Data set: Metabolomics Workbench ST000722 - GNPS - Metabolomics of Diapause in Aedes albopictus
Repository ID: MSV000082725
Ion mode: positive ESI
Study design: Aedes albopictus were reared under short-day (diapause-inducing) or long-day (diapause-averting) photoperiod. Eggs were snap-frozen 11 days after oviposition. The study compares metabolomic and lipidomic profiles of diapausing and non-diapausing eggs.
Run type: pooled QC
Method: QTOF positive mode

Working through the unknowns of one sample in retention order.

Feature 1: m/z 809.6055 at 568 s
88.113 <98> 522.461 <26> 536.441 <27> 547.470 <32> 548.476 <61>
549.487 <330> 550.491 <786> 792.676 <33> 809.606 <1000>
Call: Ion formula probably C49H86KO6+.
Peaks:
809.606 = precursor
549.487 = C35H65O4+
547.470 = C35H63O4+

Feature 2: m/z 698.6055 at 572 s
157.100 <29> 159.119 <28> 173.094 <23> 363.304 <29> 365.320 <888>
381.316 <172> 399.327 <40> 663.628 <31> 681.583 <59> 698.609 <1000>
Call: Ion C45H80NO4+, likely [M+NH4]+ of C45H76O4; structure open. Likely class: Steroids and steroid derivatives. Confidence 0.76.
Peaks:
698.609 = precursor
681.583 = C45H77O4+
399.327 = C27H43O2+
381.316 = C27H41O+
365.320 = C27H41+
Structure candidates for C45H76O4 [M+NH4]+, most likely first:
CCCCCCCCC=CCCCCCCCC(=O)OC1CCC2(C)C3CCC4(C)C(C(C)CCCC(C)C)CCC4C34C=CC2(C1)OO4 (in silico): 14%
CCCCCC=CCC=CCCCCCCCC(=O)OC1CCC2(C)C(=CC(OO)C3C2CCC2(C)C(C(C)CCCC(C)C)CCC32)C1: 6%
other: 80%

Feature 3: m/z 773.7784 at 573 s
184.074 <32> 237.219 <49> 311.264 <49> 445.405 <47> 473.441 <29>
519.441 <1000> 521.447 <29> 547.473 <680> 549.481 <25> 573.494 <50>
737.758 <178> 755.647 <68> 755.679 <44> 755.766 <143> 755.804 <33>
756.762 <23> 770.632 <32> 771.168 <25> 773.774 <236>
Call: Losses from the precursor: H2O to 755.766, 2 H2O to 737.758. No formula scored well. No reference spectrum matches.

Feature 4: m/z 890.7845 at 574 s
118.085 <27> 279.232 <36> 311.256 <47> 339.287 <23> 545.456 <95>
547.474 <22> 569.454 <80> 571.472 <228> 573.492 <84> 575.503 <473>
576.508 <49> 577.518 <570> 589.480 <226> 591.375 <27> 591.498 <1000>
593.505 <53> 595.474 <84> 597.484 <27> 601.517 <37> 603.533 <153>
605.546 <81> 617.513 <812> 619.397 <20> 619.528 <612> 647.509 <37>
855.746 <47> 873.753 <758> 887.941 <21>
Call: Ion formula probably C55H104NO7+.
Peaks:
873.753 = C55H101O7+
855.746 = C55H99O6+
619.528 = C39H71O5+
617.513 = C39H69O5+
605.546 = C39H73O4+
603.533 = C39H71O4+
591.498 = C37H67O5+
589.480 = C37H65O5+
577.518 = C37H69O4+
575.503 = C37H67O4+
545.456 = C35H61O4+
311.256 = C19H35O3+

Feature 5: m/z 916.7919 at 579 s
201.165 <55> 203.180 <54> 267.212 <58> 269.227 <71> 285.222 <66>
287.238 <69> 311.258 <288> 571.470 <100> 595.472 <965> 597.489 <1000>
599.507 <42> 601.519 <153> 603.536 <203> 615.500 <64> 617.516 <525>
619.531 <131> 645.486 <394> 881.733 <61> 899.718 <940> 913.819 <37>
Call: Composition C57H106NO7+; not identified further. A better scan would help confirm this.

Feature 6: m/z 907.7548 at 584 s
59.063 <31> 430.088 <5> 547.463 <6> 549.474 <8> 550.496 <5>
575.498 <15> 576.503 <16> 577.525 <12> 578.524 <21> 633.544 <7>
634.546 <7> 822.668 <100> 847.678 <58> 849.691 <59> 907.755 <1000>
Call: Ion formula probably C57H99N2O6+. This ion alone may not settle the call. Confidence 0.63.
Peaks:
907.755 = precursor
849.691 = C55H93O6+
847.678 = C55H91O6+
633.544 = C40H73O5+
550.496 = C38H64NO+

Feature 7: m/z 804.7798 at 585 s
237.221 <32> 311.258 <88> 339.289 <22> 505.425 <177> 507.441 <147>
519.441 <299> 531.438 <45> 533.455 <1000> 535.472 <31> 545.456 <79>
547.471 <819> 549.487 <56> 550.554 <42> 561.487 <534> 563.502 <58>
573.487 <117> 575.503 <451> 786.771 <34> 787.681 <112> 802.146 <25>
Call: Ion formula probably C52H102NO4+. Much of the strong signal is not assigned to this ion.

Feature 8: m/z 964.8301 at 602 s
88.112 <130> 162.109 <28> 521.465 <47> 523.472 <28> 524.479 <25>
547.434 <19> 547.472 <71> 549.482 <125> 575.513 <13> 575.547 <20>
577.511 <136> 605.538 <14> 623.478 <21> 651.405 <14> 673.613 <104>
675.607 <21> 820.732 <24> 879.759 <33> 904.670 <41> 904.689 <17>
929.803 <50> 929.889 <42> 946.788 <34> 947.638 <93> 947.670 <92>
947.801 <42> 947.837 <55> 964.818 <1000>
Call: Ion formula probably C62H110NO6+. A better scan would help confirm this.

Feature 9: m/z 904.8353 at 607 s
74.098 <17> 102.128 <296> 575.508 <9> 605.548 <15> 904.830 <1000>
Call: Ion formula probably C57H110NO6+. Confidence 0.72.
Peaks:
904.830 = precursor
605.548 = C39H73O4+

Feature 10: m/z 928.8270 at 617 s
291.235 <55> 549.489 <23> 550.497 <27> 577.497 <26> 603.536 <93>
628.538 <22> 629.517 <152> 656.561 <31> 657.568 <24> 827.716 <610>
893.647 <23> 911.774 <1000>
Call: Ion formula probably C59H110NO6+.

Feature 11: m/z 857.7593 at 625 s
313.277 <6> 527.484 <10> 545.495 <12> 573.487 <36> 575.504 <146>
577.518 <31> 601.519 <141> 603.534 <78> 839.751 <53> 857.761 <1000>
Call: Ion formula probably C55H101O6+.
Peaks:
857.761 = precursor
839.751 = C55H99O5+
603.534 = C39H71O4+
601.519 = C39H69O4+
577.518 = C37H69O4+
575.504 = C37H67O4+
573.487 = C37H65O4+
545.495 = C36H65O3+
527.484 = C36H63O2+

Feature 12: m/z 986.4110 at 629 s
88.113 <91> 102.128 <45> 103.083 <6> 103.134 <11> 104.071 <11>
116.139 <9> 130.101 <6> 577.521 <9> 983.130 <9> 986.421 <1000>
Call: By mass alone: 104.071 C4H10NO2+, 102.128 C6H16N+, 88.113 C5H14N+. No formula scored well. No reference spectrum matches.

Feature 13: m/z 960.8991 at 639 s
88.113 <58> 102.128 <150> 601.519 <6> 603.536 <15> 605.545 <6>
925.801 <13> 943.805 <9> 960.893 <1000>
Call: Ion formula probably C61H118NO6+. Confidence 0.83.
Peaks:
960.893 = precursor
603.536 = C39H71O4+

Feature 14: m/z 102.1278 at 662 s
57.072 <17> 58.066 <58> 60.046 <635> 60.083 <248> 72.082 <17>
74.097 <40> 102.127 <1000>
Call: Ion formula probably C6H16N+. Possibly formed in the source.

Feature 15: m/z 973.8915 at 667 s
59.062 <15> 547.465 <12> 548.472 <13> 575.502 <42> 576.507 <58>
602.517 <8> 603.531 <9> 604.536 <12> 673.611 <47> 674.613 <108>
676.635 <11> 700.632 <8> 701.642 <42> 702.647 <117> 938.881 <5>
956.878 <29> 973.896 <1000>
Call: Ion formula probably C62H118NO6+.

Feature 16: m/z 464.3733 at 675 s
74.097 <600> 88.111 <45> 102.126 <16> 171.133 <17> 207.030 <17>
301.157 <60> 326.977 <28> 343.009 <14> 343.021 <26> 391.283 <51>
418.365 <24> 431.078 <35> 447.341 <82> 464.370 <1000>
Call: Ion formula probably C28H50NO4+. Likely class: Steroids and steroid derivatives. A better scan would help confirm this. Confidence 0.75.
Peaks:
464.370 = precursor
391.283 = C24H39O4+
88.111 = C5H14N+
74.097 = C4H12N+

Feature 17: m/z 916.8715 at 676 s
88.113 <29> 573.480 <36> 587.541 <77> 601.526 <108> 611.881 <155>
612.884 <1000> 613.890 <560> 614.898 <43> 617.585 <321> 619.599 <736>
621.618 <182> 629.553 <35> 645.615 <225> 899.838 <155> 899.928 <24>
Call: Composition C59H114NO5+; not identified further.

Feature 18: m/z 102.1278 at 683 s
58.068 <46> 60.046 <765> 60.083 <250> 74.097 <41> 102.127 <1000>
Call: Ion formula probably C6H16N+. Possibly formed in the source.

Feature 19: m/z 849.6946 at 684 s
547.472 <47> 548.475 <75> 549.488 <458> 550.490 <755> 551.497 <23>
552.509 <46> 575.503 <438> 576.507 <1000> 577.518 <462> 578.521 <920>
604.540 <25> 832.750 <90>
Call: Ion formula probably C53H94NaO6+.
